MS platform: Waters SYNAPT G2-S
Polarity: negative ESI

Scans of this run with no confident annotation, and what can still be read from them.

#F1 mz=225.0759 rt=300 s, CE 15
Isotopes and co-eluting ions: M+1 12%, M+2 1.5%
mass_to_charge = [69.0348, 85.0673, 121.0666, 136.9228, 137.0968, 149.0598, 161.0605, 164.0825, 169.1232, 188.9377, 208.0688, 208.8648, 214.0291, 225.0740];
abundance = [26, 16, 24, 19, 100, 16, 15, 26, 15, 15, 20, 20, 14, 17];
label = ["C4H5O-", "C5H9O-", "C8H9O-", "", "C9H13O- (C2O4 lost)", "C9H9O2- (C2H4O3 lost)", "C10H9O2- (CH2O2 + H2O lost)", "", "", "", "", "", "", ""]
Result: Ion formula probably C11H13O5-.
Structure candidates for C11H14O5 [M-H]-, most likely first: 3-(3-methylfuran-2,5-diyl)-dipropionic acid, Cc1cc(CCC(=O)O)oc1CCC(=O)O, p=0.12 | 2-(2-carboxyethyl)-5-ethyl-4-methylfuran-3-carboxylic acid, CCc1oc(CCC(=O)O)c(C(=O)O)c1C, p=0.05 | C=C(CCC=C1OC(=O)OC1(C)C)C(=O)O, p=0.05 | none of these, p=0.78

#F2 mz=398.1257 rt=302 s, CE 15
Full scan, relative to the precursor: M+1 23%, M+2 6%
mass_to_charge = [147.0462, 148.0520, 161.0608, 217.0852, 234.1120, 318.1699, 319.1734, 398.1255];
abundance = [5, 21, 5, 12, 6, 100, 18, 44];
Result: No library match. Formula: undetermined. Losses from the precursor: SO3 to 318.1699.

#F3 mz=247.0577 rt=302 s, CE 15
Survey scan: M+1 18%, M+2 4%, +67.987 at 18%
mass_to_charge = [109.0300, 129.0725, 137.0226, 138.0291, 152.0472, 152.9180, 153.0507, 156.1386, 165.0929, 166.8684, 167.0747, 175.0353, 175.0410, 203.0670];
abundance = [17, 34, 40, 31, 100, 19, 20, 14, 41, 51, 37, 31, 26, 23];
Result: Ion formula probably C11H12NaO5-. This ion alone may not settle the call.
